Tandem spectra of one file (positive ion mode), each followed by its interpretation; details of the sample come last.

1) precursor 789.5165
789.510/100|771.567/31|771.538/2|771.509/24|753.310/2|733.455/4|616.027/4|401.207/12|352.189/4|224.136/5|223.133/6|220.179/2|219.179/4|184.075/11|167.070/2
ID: Mass differences fit H2O to 771.509, C4H8 to 733.455. No formula scored well. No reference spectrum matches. RT = 301 s

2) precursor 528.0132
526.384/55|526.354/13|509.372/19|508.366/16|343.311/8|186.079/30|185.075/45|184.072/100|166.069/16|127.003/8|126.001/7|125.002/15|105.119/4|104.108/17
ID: Fragments with one fitting formula: 127.003 C5H3O4+, 104.108 C5H14NO+. No formula scored well. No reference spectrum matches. RT = 145 s

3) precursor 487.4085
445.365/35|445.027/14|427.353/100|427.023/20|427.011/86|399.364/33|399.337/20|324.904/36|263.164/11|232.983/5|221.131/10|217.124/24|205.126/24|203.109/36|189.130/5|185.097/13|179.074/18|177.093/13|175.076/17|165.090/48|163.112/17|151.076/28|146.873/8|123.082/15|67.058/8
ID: Fragments with one fitting formula: 163.112 C11H15O+, 151.076 C9H11O2+. No formula scored well. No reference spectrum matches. RT = 468 s

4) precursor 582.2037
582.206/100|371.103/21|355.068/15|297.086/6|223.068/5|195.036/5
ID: Reads as siloxane background ion. Confidence 0.95. RT = 183 s

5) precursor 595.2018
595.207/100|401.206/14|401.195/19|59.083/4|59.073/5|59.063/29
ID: Ion formula probably C28H28N8NaO6+. RT = 183 s

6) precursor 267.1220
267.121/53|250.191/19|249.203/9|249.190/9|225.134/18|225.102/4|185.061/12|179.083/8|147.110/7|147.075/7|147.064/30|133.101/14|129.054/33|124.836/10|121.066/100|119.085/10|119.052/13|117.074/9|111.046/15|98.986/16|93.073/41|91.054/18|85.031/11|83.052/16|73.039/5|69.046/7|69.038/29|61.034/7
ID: Fragments with one fitting formula: 133.101 C10H13+, 119.085 C9H11+, 91.054 C7H7+. No formula scored well. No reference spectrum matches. RT = 34 s

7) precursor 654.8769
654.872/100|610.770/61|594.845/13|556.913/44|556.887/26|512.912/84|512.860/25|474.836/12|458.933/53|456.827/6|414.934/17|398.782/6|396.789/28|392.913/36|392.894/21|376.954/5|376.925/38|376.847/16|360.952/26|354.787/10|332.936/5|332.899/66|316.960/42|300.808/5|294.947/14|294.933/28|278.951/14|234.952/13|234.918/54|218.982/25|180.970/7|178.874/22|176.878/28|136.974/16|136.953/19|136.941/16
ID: Reads as inorganic or metal-containing ion. Confidence 0.65. RT = 28 s

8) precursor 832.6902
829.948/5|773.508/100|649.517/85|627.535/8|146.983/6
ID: Ion formula probably C46H95N3O7P+. This ion alone may not settle the call. RT = 405 s

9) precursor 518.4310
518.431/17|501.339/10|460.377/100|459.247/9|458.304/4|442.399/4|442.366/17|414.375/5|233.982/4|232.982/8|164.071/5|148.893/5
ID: Tentative formulas, best first: C31H56N3O3+ (score 0.29, explains 47%). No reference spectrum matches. RT = 191 s

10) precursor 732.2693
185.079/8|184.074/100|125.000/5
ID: Tentative formulas, best first: C30H47NNaO18+ (score 0.64, explains 100%). If right, neutral C30H47NO18, [M+Na]+. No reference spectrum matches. RT = 392 s

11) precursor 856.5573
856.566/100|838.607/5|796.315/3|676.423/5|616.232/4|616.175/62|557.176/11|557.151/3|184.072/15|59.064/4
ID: Ion formula probably C46H81NO11P+. What was isolated is the M+2 isotope of that ion. RT = 302 s

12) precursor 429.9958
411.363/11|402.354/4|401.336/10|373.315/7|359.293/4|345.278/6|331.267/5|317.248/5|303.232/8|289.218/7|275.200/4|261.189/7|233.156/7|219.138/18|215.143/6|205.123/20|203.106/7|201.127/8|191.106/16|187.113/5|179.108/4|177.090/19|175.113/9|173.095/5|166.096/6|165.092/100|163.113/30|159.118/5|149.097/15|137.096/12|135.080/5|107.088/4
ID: Fragments with one fitting formula: 163.113 C11H15O+, 149.097 C10H13O+. No formula scored well. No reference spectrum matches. RT = 327 s

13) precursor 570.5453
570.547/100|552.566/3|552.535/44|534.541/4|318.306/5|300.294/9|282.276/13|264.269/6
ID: Tentatively the lipid Cer 35:0;O3 (C35H71NO4, [M+H]+). Confidence 0.59. RT = 422 s.
Peaks:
- 264.269: C18H34N+
- 552.535: C35H70NO3+ (H2O lost)
- 570.547: precursor

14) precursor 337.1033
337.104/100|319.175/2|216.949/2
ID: Ion formula probably C18H18NaO5+. This ion alone may not settle the call. RT = 42 s

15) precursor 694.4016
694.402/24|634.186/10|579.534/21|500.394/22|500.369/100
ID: Tentative formulas, best first: C33H60NO14+ (score 0.18, explains 56%). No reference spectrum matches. RT = 203 s

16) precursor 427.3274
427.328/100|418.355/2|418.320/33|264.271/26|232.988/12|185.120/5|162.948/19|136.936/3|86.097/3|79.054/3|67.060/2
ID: Fragments with one fitting formula: 86.097 C5H12N+, 79.054 C6H7+. No formula scored well. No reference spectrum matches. RT = 493 s

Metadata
Organism or sample type: Rattus norvegicus
Material: plasma
Method: QTOF positive mode
Project: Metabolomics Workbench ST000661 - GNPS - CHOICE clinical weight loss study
